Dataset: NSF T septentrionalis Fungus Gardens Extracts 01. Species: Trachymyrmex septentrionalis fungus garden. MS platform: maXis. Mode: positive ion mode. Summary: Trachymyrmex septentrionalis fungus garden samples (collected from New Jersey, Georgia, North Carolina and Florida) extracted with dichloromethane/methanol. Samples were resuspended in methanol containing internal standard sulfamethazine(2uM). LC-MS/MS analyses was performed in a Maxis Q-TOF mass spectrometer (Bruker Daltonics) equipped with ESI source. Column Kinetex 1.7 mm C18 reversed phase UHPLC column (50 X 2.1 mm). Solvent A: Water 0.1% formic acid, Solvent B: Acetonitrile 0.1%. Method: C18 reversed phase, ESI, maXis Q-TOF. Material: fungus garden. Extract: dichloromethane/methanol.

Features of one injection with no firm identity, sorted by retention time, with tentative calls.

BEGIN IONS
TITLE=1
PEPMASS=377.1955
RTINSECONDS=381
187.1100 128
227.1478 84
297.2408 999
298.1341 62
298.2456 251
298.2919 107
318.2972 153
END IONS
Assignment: [M+Na]+ of C16H34O6S; a weak lead is 2-(2-dodecoxyethoxy)ethyl hydrogen sulfate, CCCCCCCCCCCCOCCOCCOS(=O)(=O)O or something close to it. A better scan would help confirm this.
Chance of each structure for C16H34O6S [M+Na]+: 0.58 2-(2-dodecoxyethoxy)ethyl hydrogen sulfate, CCCCCCCCCCCCOCCOCCOS(=O)(=O)O | 0.42 other
Peaks: m/z 297.2408 C16H34NaO3+

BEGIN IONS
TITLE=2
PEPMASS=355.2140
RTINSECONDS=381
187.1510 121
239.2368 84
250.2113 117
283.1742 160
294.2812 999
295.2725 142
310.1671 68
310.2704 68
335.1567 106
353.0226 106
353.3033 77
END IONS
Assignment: Ion formula probably C16H35O6S+. Another ion of the same compound would help confirm this. Much of the strong signal is not assigned to this ion.

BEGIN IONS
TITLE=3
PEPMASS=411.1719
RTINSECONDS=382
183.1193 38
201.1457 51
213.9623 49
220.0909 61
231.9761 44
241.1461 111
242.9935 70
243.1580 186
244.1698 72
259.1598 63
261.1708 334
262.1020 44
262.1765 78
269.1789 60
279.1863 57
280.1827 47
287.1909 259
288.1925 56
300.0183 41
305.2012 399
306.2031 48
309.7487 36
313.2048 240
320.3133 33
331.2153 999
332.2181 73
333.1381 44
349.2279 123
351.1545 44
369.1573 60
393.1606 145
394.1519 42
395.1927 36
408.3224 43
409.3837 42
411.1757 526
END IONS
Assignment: Neutral losses: H2O to 393.1606, SO3 to 331.2153.

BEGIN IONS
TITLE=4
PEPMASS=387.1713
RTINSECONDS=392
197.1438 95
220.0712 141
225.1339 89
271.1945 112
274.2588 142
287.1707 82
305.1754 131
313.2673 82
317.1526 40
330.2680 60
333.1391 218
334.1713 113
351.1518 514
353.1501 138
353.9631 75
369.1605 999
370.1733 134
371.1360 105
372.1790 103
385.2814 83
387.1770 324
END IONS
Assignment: Neutral losses: H2O to 369.1605, 3 H2O to 333.1391.

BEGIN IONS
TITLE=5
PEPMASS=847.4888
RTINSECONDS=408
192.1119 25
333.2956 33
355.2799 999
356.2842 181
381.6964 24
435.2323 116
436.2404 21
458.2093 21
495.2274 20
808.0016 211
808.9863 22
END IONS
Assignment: Ion formula probably C38H80NaO14S2+. Another ion of the same compound would help confirm this.
Peaks: m/z 355.2799 C19H40NaO4+

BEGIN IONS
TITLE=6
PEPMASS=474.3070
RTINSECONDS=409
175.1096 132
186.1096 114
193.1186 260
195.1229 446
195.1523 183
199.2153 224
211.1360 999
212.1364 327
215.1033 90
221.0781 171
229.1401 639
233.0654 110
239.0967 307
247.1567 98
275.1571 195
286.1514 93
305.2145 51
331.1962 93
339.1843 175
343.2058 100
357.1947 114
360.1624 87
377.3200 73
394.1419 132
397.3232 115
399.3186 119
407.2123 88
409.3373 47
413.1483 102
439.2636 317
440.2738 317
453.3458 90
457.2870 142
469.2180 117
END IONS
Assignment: Ion formula probably C24H44NO8+. A better scan would help confirm this. Much of the strong signal is not assigned to this ion.

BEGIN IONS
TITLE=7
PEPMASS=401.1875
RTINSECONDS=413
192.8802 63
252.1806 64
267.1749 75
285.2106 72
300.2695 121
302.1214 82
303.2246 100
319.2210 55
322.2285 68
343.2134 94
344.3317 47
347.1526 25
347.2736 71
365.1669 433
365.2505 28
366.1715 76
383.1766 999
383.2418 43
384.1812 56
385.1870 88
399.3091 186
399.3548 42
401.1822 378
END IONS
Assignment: Neutral losses: H2O to 383.1766, 2 H2O to 365.1669.

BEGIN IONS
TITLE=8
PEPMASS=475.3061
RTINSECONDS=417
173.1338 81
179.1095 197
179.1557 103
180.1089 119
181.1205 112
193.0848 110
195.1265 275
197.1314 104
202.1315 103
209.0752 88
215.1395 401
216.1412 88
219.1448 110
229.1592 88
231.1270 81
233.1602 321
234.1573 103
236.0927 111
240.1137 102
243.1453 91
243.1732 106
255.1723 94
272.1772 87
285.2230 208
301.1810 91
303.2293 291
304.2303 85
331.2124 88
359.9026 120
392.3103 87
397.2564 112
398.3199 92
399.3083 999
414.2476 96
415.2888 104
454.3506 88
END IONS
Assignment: Ion formula probably C28H43O6+. Another ion of the same compound would help confirm this.

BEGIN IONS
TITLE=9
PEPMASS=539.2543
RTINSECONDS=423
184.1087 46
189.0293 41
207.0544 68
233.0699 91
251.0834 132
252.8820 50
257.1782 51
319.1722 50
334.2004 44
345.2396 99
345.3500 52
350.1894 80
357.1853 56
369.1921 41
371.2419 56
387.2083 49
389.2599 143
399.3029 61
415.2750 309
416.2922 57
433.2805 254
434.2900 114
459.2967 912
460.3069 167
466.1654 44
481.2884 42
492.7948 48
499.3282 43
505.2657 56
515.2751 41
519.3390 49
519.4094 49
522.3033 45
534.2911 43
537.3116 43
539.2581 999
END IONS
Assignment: Neutral losses: SO3 to 459.2967. Tentative formulas, best first: C23H44N2O8PS+ (87% of fragment height).

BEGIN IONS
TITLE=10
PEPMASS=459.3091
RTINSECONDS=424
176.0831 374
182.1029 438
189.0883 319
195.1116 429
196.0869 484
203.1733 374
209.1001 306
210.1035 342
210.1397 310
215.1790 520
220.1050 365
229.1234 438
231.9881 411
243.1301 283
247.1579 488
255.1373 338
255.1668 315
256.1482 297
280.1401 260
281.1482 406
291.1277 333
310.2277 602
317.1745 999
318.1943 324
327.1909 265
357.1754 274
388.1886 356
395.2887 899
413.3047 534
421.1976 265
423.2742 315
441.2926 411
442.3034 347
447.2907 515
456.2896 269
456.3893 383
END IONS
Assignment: Ion formula probably C28H43O5+.

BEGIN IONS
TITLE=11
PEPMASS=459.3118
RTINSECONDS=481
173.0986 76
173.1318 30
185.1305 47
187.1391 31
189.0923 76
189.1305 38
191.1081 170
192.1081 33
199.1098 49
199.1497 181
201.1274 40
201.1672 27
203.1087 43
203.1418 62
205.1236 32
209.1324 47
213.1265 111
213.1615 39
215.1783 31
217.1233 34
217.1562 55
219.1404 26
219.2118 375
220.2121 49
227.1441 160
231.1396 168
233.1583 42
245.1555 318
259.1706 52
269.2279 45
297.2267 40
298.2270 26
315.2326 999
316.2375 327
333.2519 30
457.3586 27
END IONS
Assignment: The ion is C28H43O5+. A better scan would help confirm this.

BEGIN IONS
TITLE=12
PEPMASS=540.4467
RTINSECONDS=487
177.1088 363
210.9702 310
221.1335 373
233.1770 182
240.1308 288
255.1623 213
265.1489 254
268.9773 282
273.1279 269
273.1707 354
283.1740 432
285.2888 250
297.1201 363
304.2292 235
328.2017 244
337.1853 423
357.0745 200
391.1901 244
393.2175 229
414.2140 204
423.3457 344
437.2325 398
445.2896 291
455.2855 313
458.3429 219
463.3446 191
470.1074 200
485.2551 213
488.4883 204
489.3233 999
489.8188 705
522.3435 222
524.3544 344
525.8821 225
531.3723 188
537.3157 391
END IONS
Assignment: Ion formula probably C28H62NO8+. A better scan would help confirm this. Much of the strong signal is not assigned to this ion.

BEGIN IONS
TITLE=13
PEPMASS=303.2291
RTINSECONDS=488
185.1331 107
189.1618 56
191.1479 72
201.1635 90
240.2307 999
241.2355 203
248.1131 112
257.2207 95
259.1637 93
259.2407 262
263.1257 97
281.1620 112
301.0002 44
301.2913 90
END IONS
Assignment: The ion is C18H32NaO2+. Another ion of the same compound would help confirm this. Much of the strong signal is not assigned to this ion.

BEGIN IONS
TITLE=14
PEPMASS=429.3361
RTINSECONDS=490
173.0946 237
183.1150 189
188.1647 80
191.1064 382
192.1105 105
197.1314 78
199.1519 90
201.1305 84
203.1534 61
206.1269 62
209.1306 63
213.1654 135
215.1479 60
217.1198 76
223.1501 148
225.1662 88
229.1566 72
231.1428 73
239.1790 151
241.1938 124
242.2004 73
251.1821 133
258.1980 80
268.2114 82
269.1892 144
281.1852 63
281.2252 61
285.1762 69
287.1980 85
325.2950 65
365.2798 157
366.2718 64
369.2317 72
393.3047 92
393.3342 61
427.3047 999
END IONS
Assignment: Ion formula probably C28H45O3+.

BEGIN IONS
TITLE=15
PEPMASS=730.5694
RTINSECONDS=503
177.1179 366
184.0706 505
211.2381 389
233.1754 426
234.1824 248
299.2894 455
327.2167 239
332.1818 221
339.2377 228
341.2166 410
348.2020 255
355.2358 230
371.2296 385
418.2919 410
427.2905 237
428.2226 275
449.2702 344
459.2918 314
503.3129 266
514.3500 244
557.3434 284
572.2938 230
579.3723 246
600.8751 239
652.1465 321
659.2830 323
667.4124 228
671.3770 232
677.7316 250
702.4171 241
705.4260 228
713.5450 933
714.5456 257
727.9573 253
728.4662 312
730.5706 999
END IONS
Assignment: Ion formula probably C41H81NO7P+. A better scan would help confirm this.

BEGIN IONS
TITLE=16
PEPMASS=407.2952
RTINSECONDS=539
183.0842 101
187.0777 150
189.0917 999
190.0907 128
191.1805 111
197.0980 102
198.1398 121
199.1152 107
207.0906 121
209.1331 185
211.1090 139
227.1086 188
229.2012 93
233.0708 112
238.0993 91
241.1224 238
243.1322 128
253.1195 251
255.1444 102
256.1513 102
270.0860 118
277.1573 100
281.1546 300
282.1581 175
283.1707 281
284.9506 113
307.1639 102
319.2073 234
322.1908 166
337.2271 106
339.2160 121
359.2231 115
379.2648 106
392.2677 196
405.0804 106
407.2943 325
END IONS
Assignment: Ion formula probably C28H39O2+. A better scan would help confirm this.
